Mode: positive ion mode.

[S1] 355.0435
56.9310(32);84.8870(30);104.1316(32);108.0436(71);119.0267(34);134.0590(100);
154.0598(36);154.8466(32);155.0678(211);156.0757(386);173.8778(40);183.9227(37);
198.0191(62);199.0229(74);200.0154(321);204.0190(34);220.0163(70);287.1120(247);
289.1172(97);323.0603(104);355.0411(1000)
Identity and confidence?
By mass alone: 154.0598 C6H8N3O2+, 108.0436 C6H6NO+. RT 5.4 min.

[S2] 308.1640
58.0652(237) (C3H8N+);81.1018(27);88.9451(24);141.0157(24);169.0932(25);186.1398(37) (C14H18+•);
191.0842(133) (C15H11+);219.2645(24);243.2458(25);263.1049(54) (C18H15O2+ (loss of C2H7N));281.2027(24);298.0281(34);
308.1624(1000) (precursor)
Best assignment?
Ion formula C20H22NO2+; adduct and structure open. This scan alone may not settle the call. Estimated probability 0.93. RT 5.4 min.

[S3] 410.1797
178.0851(137) (C10H12NO2+);188.1060(28);199.0228(26);204.1007(134) (C12H14NO2+);228.1011(36);237.1349(88);
256.0954(157);260.1273(31);270.1108(35);272.0908(65);274.1058(22);274.1415(28);
284.1257(25);286.1049(32);288.1211(63) (C16H18NO4+);300.0848(339);302.1369(21);304.1163(218) (C16H18NO5+);
306.1318(97) (C16H20NO5+);318.0953(183);318.1315(187) (C17H20NO5+ (loss of C3H8O3));322.1633(34);332.1117(309) (C17H18NO6+ (loss of C3H10O2));332.1468(58) (C18H22NO5+ (loss of C2H6O3));
334.1623(67) (C18H24NO5+ (loss of C2H4O3));336.1429(77) (C17H22NO6+ (loss of C3H6O2));346.1265(277) (C18H20NO6+ (loss of C2H8O2));350.1577(1000) (C18H24NO6+ (loss of C2H4O2));364.1361(90) (C18H22NO7+ (loss of C2H6O));364.1718(22);
378.1525(199) (C19H24NO7+ (loss of CH4O));382.1840(453) (C19H28NO7+ (loss of CO))
Identity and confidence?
C20H28NO8+; most likely C20H27NO8 as [M+H]+. No structure assigned. Estimated probability 0.83. RT 5.6 min.

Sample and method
MS platform: LTQ Orbitrap Elite
Run type: pooled QC
Dataset: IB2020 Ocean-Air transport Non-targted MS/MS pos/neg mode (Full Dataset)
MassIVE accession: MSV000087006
